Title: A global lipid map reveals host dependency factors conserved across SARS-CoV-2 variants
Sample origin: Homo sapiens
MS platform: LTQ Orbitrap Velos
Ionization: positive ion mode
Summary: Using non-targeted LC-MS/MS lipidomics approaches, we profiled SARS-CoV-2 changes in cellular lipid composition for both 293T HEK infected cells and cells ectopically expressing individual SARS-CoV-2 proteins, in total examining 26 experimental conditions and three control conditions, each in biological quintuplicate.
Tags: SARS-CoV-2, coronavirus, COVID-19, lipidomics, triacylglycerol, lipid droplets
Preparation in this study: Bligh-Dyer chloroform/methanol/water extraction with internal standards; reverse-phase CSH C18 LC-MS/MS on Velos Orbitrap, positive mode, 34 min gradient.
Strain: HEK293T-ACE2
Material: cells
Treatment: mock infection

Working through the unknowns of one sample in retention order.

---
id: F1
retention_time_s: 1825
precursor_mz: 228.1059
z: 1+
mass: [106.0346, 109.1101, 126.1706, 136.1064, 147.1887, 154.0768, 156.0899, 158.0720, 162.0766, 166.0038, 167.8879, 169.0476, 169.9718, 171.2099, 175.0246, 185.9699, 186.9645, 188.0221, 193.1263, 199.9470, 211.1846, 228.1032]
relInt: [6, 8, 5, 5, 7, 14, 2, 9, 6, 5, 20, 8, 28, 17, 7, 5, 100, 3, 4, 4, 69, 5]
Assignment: No formula scored well. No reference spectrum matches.

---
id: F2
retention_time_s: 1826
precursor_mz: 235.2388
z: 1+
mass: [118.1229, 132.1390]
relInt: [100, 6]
label: ["C6H16NO+", "C7H18NO+"]
Assignment: Ion formula probably C12H31N2O2+. This scan alone may not settle the call.

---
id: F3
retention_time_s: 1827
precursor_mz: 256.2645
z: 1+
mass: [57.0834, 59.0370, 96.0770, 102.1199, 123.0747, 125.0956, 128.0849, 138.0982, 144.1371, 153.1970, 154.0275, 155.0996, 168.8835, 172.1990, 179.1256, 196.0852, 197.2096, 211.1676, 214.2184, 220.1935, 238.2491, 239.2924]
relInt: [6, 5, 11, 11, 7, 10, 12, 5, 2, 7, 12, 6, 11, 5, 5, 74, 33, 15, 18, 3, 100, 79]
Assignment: Ion formula probably C16H34NO+. This scan alone may not settle the call. Some main peaks are unassigned, so the spectrum may be mixed.
